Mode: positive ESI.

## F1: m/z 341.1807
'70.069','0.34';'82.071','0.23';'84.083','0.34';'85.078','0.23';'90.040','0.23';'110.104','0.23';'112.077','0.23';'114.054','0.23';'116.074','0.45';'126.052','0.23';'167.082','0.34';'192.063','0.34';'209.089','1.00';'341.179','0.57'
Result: By mass alone: 85.078 C4H9N2+, 84.083 C5H10N+. Often a marker: 84.083 (lysine or pipecolate immonium); isomers are possible. Eluted at 5.8 min.

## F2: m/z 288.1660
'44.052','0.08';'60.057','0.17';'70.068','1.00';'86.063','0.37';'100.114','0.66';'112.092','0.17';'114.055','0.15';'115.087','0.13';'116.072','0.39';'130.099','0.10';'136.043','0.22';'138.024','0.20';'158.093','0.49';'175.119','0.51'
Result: Likely formula C11H21N5O4 ([M+H]+, ion C11H22N5O4+). Likely class: Carboxylic acids and derivatives. Confidence 0.90. Eluted at 5.8 min.
Fragment ions: 175.119 C6H15N4O2+; 158.093 C6H12N3O2+; 130.099 C5H12N3O+; 116.072 C5H10NO2+; 115.087 C5H11N2O+; 114.055 C5H8NO2+; 100.114 C6H14N+

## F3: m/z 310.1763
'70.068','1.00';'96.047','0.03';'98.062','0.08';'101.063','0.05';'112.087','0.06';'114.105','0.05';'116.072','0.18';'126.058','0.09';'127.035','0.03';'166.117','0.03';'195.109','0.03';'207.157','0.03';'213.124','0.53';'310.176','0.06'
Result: Ion formula probably C15H24N3O4+. This spectrum alone may not be enough to confirm it. Some main peaks are unassigned, so the spectrum may be mixed. Eluted at 5.8 min.

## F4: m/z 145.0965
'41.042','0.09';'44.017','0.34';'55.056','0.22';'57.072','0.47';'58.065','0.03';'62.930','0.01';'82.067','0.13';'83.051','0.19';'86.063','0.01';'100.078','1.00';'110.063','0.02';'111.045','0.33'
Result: Tentatively Adipamide, NC(=O)CCCCC(N)=O or a related isomer (C6H12N2O2, [M+H]+). Some main peaks are unassigned, so the spectrum may be mixed. Eluted at 5.8 min.

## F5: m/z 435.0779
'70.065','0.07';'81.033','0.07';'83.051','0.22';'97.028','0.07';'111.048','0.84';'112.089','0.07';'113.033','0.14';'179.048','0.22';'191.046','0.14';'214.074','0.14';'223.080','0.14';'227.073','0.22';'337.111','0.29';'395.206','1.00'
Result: By mass alone: 83.051 C5H7O+, 70.065 C4H8N+. Eluted at 5.8 min.

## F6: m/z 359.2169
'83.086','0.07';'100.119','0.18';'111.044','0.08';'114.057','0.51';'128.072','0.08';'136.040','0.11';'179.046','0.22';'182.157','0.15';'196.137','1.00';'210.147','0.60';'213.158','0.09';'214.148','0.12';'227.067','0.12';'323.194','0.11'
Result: Ion formula C17H31N2O6+; adduct and structure open. A better scan would help confirm this. Eluted at 5.8 min.

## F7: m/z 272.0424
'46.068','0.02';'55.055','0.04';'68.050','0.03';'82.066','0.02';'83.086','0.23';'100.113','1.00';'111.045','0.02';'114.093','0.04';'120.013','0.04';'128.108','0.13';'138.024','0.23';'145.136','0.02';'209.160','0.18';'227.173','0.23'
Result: Candidate ion formulas, none certain: C7H14NO8S+, score 0.29. The spectrum may be mixed. Eluted at 5.8 min.

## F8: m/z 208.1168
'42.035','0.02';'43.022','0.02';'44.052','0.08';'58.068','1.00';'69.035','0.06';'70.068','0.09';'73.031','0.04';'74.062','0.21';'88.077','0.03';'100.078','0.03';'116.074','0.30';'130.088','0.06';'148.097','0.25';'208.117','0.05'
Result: Likely formula C8H17NO5 ([M+H]+, ion C8H18NO5+). Some main peaks are unassigned, so the spectrum may be mixed. Eluted at 5.8 min.

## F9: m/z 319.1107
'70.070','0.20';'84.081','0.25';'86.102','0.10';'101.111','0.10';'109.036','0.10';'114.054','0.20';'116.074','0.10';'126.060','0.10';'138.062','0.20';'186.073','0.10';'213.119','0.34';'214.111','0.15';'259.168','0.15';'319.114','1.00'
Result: By mass alone: 84.081 C5H10N+. Often a marker: 84.081 (lysine or pipecolate immonium); isomers are possible. Eluted at 5.8 min.

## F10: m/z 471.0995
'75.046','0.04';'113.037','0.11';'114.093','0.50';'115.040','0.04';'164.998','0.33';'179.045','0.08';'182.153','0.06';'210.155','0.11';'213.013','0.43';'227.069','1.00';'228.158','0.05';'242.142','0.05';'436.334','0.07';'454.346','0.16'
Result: Candidate ion formulas, none certain: C14H25N4O10P2+, score 0.09. Eluted at 5.8 min.

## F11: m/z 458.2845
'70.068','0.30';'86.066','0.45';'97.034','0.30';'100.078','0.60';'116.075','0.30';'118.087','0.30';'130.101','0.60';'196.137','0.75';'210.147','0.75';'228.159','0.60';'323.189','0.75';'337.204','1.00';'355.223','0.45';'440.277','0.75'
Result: Losses from the precursor: H2O to 440.277. By mass alone: 118.087 C5H12NO2+, 100.078 C5H10NO+. Eluted at 5.8 min.

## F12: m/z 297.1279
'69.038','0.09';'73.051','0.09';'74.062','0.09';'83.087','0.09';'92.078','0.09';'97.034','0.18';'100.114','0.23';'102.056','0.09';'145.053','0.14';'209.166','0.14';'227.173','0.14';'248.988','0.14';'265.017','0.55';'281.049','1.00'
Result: By mass alone: 102.056 C4H8NO2+, 100.114 C6H14N+, 83.087 C6H11+. Eluted at 5.8 min.

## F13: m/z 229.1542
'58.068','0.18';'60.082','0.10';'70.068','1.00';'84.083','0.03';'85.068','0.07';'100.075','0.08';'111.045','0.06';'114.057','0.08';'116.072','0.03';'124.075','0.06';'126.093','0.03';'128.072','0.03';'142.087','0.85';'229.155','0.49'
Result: Ion formula C11H21N2O3+; adduct and structure open. Eluted at 5.8 min.

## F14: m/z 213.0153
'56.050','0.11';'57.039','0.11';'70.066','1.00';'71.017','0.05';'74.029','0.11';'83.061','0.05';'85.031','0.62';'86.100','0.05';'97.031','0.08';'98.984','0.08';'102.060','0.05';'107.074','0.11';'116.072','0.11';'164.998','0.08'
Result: Unknown. Eluted at 5.8 min.

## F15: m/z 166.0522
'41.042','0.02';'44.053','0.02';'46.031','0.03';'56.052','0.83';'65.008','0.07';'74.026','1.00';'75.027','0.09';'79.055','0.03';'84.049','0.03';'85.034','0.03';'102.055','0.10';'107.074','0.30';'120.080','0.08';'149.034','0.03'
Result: Likely formula C5H11NO3S ([M+H]+, ion C5H12NO3S+). Some main peaks are unassigned, so the spectrum may be mixed. Eluted at 5.8 min.

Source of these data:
Sample origin: Haliotis discus hannai
MS platform: ABI Sciex 5600 TripleTOF
Method: positive ion mode, HILIC
Material: hepatopancreas
Treatment: 31 °C acute heat for 3 hours
Acclimation: 30 °C for 62 days
Run details: chromatography: HILIC; Acquity UPLC BEH Amide (100 x 2.1mm, 1.7µm); heat exposure: group H exposure to 31°C for 3hours
Data set: Metabolomics Adaptation of Juvenile Pacific Abalone Haliotis discus hannai to Heat Stress
